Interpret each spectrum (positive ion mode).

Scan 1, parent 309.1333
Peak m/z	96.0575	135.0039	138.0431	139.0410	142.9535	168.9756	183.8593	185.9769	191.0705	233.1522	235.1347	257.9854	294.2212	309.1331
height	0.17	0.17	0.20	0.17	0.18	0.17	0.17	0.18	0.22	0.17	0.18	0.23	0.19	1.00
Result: Ion formula probably C14H22NaO6+. A better scan would help confirm this. Elutes at 4.0 min.

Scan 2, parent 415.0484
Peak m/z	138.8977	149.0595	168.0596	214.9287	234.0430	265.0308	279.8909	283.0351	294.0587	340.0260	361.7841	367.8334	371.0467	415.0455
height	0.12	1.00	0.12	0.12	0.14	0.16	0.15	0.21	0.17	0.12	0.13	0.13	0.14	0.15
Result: Ion formula probably C15H16ClN4O6S+. (p = 0.55). Elutes at 0.9 min.
Candidates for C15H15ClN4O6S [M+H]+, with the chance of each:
  49% CCOC(=O)c1ccccc1S(=O)(=O)NC(=O)Nc1nc(Cl)cc(OC)n1
  51% other
Annotated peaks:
  415.0455 precursor
  168.0596 C7H10N3S+

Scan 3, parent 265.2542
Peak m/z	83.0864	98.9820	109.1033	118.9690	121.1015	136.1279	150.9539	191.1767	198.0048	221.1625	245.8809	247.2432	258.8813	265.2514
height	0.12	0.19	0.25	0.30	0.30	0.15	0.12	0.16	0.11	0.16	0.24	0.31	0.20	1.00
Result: Ion formula probably C18H33O+. Some main peaks are unassigned, so the spectrum may be mixed. Elutes at 9.8 min.

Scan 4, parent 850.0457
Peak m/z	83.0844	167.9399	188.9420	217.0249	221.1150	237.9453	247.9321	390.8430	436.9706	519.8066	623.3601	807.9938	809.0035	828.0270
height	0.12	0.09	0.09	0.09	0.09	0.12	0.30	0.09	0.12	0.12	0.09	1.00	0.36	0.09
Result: Neutral losses: C3H6 to 807.9938. Low-mass fragments fit 83.0844 C6H11+. Elutes at 6.2 min.

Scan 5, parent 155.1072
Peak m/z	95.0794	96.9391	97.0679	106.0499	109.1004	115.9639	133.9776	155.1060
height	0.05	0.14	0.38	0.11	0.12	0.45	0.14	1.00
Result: Ion C9H15O2+, likely [M+H]+ of C9H14O2; structure open. Some main peaks are unassigned, so the spectrum may be mixed. Elutes at 9.1 min.

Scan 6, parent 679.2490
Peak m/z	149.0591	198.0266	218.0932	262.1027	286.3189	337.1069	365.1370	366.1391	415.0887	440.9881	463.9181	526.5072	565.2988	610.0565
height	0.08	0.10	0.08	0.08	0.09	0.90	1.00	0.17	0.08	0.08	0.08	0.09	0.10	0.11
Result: Ion formula probably C35H35N8O5S+. (p = 0.58). Elutes at 2.6 min.
Candidates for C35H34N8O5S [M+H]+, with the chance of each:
  20% [C-]#[N+]C(=Cc1cc2c(s1)-c1ccc(N(C)CCOC(=O)NCc3ccc(COc4nc(N)nc5nc[nH]c45)cc3)cc1C2(C)C)C(=O)OC
  10% COC(=O)C(C#N)=Cc1cc2c(s1)-c1ccc(N(C)CCOC(=O)NCc3ccc(COc4nc(N)nc5nc[nH]c45)cc3)cc1C2(C)C
  70% other
Annotated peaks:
  218.0932 C11H12N3O2+
  198.0266 C5H4N5O4+
  149.0591 C9H9O2+

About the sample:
Mass spectrometer: maXis
Study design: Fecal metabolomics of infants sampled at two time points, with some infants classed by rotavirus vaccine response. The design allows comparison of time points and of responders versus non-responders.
Run details: run type: blank
Project: CMI - UVA Fecal Metabolomics 10.11.2018
